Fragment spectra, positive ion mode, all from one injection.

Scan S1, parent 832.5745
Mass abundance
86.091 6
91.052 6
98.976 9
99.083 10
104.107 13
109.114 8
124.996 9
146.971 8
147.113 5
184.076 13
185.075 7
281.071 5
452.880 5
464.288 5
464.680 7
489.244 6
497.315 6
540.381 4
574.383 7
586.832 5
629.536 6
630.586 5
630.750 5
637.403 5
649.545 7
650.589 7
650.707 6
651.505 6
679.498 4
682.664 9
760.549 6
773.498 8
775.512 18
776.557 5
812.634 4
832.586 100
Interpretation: The ion is C46H84NNaO8P+. This ion alone may not settle the call. RT = 11.5 min

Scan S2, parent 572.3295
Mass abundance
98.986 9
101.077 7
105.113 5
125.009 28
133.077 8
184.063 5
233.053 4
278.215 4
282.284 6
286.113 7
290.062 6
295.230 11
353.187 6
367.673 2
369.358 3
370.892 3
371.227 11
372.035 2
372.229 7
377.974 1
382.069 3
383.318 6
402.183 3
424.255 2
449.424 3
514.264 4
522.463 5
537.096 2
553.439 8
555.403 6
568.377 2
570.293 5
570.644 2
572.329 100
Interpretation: Best ion formula, uncertain: C29H51NO8P+. This scan alone may not settle the call. RT = 11.5 min

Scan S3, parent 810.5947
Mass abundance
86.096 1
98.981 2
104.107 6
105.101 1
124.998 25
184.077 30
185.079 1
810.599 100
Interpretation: The ion is C46H85NO8P+. This scan alone may not settle the call. RT = 11.7 min

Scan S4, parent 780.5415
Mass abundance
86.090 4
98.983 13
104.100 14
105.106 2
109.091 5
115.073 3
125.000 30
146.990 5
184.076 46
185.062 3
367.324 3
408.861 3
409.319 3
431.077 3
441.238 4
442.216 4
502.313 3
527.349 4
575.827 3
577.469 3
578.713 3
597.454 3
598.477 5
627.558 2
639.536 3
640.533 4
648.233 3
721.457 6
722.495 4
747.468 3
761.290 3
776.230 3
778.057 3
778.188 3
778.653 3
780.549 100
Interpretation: Best ion formula, uncertain: C44H79NO8P+. This scan alone may not settle the call. RT = 11.9 min

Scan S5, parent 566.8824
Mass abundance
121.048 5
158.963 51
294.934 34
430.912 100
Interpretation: Reads as inorganic or metal-containing ion. RT = 13.0 min

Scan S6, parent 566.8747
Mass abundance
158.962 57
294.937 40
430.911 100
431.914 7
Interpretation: Reads as inorganic or metal-containing ion. RT = 13.4 min

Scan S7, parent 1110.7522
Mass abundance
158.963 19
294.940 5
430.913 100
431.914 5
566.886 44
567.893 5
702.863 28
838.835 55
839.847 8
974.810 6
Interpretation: Reads as salt cluster ion (C13H15N2O33Na15K+). RT = 13.6 min

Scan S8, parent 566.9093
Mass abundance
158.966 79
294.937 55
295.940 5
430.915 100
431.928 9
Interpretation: Reads as inorganic or metal-containing ion. RT = 14.0 min

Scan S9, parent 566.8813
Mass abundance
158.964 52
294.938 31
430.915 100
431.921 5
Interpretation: Reads as inorganic or metal-containing ion. RT = 14.2 min

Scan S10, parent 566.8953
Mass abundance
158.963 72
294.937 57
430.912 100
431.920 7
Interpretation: Reads as inorganic or metal-containing ion. RT = 14.4 min

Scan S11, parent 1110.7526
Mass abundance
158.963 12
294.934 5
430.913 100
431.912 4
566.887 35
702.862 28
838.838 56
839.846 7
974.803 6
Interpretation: Reads as salt cluster ion (C13H15N2O33Na15K+). RT = 14.8 min

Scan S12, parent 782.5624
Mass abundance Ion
86.088 1
98.983 2 H4O4P+
104.101 2
123.114 1
124.999 11 C2H6O4P+
126.000 1
146.982 1 C4H4O4P+
147.997 1
184.075 13 C12H10NO+
453.887 1
455.235 1
467.243 1
526.347 1 C25H53NO8P+
551.561 1
577.511 2
599.497 2 C39H67O4+
601.516 1 C39H69O4+
624.468 1
624.813 1
696.808 1
722.496 1
723.479 2
723.707 1
724.509 2
734.549 1
755.767 1
757.572 1
758.570 1
760.565 3
761.583 1
778.116 1
779.381 1
780.347 1
780.557 3
782.564 100 C44H81NO8P+ (precursor)
Interpretation: Probably PC 36:4, C44H80NO8P, as [M+H]+. RT = 15.1 min

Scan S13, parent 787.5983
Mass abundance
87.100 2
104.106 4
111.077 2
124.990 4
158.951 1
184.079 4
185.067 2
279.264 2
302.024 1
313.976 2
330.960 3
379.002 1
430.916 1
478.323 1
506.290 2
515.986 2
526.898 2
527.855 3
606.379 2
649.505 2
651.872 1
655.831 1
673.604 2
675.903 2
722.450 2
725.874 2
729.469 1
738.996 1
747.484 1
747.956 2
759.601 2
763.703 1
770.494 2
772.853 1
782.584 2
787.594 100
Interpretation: Best ion formula, uncertain: C44H85NO8P+. What was isolated is the M+1 isotope of that ion. RT = 15.1 min

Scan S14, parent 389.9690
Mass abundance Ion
107.079 5
118.964 6
132.002 14 C3H3FN3S+
135.918 6
146.028 5
257.990 4
271.961 7
273.966 37
274.981 5
279.002 22
280.011 5
281.991 5
289.977 5
291.971 37
293.103 4
301.994 49
302.988 12
303.984 11
307.021 5
317.976 8 C13H7ClFNNaO2S+ loss of CN2O2
319.215 5
321.980 8
343.967 10 C13H5ClFN3NaO2S+ loss of CH2O2
344.986 5
345.983 100
346.981 16
387.970 5
388.282 4
Interpretation: Best ion formula, uncertain: C14H7ClFN3NaO4S+. RT = 15.1 min

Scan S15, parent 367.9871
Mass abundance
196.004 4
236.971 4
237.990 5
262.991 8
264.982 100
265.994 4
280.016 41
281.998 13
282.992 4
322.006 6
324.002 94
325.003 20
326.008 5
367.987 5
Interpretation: Reads as iron adduct ion (FeC9H14NO11+). This scan alone may not settle the call. RT = 15.2 min

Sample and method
Organism: Homo sapiens
Acquired on: micrOTOF-Q II
Title: Study on the metabolomics and lipidomics approach of cells infected by SARS-CoV-2 virus
Accession: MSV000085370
